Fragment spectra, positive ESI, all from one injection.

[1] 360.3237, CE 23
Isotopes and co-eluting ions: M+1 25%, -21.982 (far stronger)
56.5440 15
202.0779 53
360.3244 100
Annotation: The ion is C22H43NNaO+. Another ion of the same compound would help confirm this. It comes off at 6.1 min.

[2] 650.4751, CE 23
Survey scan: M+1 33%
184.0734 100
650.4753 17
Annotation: Probably PC 26:0, C34H68NO8P, as [M+H]+. Estimated probability 0.72. It comes off at 6.1 min.
Peak assignments: 184.0734 C5H15NO4P+; 650.4753 C34H69NO8P+ precursor

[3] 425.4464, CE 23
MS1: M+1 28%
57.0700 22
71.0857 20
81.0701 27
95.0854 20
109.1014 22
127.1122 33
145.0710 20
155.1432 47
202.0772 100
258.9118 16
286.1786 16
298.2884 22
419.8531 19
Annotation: No confident formula. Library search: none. It comes off at 6.1 min.

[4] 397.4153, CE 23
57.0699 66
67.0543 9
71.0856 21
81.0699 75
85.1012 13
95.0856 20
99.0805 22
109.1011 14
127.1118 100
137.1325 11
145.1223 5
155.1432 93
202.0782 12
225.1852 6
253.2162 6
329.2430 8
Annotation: No confident formula. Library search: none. The spectrum may be mixed. It comes off at 6.1 min.

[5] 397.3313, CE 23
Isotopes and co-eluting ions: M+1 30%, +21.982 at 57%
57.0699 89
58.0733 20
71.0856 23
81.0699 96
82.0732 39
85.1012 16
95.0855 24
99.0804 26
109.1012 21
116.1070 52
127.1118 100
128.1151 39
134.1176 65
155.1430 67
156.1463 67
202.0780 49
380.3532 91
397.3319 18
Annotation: Best ion formula, uncertain: C24H45O4+. May be an in-source fragment. It comes off at 6.1 min.

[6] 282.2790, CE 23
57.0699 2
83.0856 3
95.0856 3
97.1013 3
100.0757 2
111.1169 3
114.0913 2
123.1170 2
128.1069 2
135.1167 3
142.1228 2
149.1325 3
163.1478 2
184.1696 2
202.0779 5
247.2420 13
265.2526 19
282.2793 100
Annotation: Tentatively the lipid FA 18:1 amide (C18H35NO, [M+H]+). Estimated probability 0.57. It comes off at 6.1 min.
Peak assignments: 57.0699 C4H9+; 83.0856 C6H11+; 95.0856 C7H11+; 97.1013 C7H13+; 100.0757 C5H10NO+; 111.1169 C8H15+; 114.0913 C6H12NO+; 123.1170 C9H15+; 128.1069 C7H14NO+; 135.1167 C10H15+; 142.1228 C8H16NO+; 149.1325 C11H17+; 184.1696 C11H22NO+ (C7H14 lost); 247.2420 C18H31+ (H2O + NH3 lost); 265.2526 C18H33O+ (NH3 lost); 282.2793 C18H36NO+ precursor

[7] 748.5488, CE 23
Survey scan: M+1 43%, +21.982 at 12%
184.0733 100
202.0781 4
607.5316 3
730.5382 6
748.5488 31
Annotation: Tentatively the lipid PC 32:1;O (C40H78NO9P, [M+H]+). Estimated probability 0.80. It comes off at 6.1 min.
Peak assignments: 184.0733 C5H15NO4P+; 730.5382 C40H77NO8P+ (H2O lost); 748.5488 C40H79NO9P+ precursor

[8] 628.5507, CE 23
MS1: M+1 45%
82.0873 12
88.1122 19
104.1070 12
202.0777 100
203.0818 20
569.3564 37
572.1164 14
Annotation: Best ion formula, uncertain: C37H74NO6+. A better scan would help confirm this. It comes off at 6.1 min.

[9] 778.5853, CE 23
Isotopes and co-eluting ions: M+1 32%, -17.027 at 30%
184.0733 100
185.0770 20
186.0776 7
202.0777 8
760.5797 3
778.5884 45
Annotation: Tentatively the lipid PC 34:1;O (C42H82NO9P, [M+H]+). What was isolated is the M+2 isotope of that ion. Estimated probability 0.65. It comes off at 6.1 min.

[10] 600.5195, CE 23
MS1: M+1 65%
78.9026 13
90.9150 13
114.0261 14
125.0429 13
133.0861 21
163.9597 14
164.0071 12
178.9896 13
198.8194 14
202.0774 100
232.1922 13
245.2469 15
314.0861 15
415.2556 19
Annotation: The ion is C35H70NO6+. A better scan would help confirm this. It comes off at 6.1 min.

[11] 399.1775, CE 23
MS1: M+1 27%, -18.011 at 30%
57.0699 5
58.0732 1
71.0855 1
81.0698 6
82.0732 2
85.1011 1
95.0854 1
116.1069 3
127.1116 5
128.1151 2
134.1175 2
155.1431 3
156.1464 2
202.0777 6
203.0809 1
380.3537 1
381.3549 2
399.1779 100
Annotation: No confident formula. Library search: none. It comes off at 6.1 min.

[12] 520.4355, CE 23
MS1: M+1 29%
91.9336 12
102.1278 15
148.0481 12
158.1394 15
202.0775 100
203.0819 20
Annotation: Best ion formula, uncertain: C32H58NO4+. A better scan would help confirm this. It comes off at 6.1 min.

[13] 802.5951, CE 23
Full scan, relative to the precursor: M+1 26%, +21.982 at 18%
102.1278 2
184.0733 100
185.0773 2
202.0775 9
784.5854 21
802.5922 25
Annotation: Probably PC 36:2;O, C44H84NO9P, as [M+H]+. Estimated probability 0.80. It comes off at 6.1 min.
Peak assignments: 184.0733 C5H15NO4P+; 784.5854 C44H83NO8P+ (H2O lost); 802.5922 C44H85NO9P+ precursor

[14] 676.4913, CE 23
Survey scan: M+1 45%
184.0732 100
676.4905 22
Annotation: Likely formula C36H70NO8P ([M+H]+, ion C36H71NO8P+). Estimated probability 0.81. It comes off at 6.1 min.
Peak assignments: 184.0732 C5H15NO4P+; 676.4905 C36H71NO8P+ precursor

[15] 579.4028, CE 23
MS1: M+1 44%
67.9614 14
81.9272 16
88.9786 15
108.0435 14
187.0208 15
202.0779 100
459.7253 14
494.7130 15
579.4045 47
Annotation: Best ion formula, uncertain: C32H60KO6+. Another ion of the same compound would help confirm this. It comes off at 6.1 min.

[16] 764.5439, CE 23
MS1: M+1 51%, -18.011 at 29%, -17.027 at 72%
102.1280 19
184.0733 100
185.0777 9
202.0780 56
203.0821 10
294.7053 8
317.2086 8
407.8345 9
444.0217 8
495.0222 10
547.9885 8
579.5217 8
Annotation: Probably PS 34:0, C40H78NO10P, as [M+H]+. A better scan would help confirm this. Estimated probability 0.78. It comes off at 6.2 min.
Peak assignments: 102.1280 C6H16N+; 184.0733 C5H15NO4P+

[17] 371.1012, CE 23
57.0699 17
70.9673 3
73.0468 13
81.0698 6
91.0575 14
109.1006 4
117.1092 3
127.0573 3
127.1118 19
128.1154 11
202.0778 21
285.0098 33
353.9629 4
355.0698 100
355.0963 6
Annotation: Likely siloxane background ion. A better scan would help confirm this. Estimated probability 0.93. It comes off at 6.2 min.

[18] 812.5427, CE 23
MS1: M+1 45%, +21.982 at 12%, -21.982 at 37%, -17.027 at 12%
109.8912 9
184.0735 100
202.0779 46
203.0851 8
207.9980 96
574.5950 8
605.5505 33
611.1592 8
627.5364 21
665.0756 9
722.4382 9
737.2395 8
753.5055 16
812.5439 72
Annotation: Probably PS 38:4, C44H78NO10P, as [M+H]+. Estimated probability 0.80. It comes off at 6.2 min.
Peak assignments: 184.0735 C5H15NO4P+; 203.0851 C16H11+; 605.5505 C39H73O4+; 753.5055 C42H74O9P+ (C2H5NO lost); 812.5439 C44H79NO10P+ precursor

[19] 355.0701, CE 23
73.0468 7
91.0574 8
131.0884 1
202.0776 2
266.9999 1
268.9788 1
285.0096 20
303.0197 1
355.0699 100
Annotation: Likely siloxane background ion. Estimated probability 0.95. It comes off at 6.2 min.

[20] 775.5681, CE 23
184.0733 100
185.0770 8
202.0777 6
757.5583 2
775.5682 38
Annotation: Tentatively the lipid PC 34:2;O (C42H80NO9P, [M+H]+). What was isolated is the M+1 isotope of that ion. Estimated probability 0.67. It comes off at 6.2 min.

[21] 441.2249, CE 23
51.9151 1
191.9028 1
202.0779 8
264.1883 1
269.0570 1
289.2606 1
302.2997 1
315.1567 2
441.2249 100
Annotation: Best ion formula, uncertain: C24H34NaO6+. A better scan would help confirm this. Estimated probability 0.73. The spectrum may be mixed. It comes off at 6.2 min.
Candidates for C24H34O6 [M+Na]+, with the chance of each: COCC(Cc1ccc(OC)c(OC)c1)C(COC)Cc1ccc(OC)c(OC)c1: 21%; not listed: 79%
Peak assignments: 202.0779 C16H10+•; 315.1567 C17H24NaO4+; 441.2249 C24H34NaO6+ precursor

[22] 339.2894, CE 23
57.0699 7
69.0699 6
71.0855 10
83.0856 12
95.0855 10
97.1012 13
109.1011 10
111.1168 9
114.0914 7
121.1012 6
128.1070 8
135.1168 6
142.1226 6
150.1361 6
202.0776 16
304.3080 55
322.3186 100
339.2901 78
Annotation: Best ion formula, uncertain: C21H39O3+. The spectrum may be mixed. It comes off at 6.2 min.

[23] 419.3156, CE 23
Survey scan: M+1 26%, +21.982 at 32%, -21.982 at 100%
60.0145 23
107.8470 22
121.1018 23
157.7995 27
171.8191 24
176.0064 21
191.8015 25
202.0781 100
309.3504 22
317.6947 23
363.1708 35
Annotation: Best ion formula, uncertain: C26H43O4+. Much of the strong signal is not assigned to this ion. It comes off at 6.2 min.

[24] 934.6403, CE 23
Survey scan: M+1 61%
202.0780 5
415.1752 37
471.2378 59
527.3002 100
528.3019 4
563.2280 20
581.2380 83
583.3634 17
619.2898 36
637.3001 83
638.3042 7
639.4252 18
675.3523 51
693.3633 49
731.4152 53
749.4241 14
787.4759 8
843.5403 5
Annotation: [M+NH4]+ of C56H84O10; a weak lead is CC(C)(C)c1cc(CCC(=O)OCC(CO)(COC(=O)CCc2cc(C(C)(C)C)c(O)c(C(C)(C)C)c2)COC(=O)CCc2cc(C(C)(C)C)c(O)c(C(C)(C)C)c2)cc(C(C)(C)C)c1O or something close to it. Estimated probability 0.51. It comes off at 6.2 min.
Candidates for C56H84O10 [M+NH4]+, with the chance of each: CC(C)(C)c1cc(CCC(=O)OCC(CO)(COC(=O)CCc2cc(C(C)(C)C)c(O)c(C(C)(C)C)c2)COC(=O)CCc2cc(C(C)(C)C)c(O)c(C(C)(C)C)c2)cc(C(C)(C)C)c1O: 45%; not listed: 55%
Peak assignments: 415.1752 C23H27O7+; 471.2378 C27H35O7+; 527.3002 C31H43O7+; 581.2380 C32H37O10+; 583.3634 C35H51O7+; 637.3001 C36H45O10+; 639.4252 C39H59O7+; 693.3633 C40H53O10+; 749.4241 C44H61O10+

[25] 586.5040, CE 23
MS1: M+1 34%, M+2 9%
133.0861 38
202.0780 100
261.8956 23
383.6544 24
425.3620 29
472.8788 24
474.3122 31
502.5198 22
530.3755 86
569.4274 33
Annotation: Best ion formula, uncertain: C34H68NO6+. It comes off at 6.2 min.

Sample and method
Source: Homo sapiens
Instrument: Thermo Orbitrap Exploris 240
Study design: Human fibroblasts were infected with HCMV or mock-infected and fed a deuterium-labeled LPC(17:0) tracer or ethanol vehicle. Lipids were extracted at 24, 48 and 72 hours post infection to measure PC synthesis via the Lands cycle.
Treatment: HCMV infection (TB40/E-GFP)
Strain: HFF-hTERT fibroblasts
Material: cultured fibroblast cells
Time: 72 hours post infection
Data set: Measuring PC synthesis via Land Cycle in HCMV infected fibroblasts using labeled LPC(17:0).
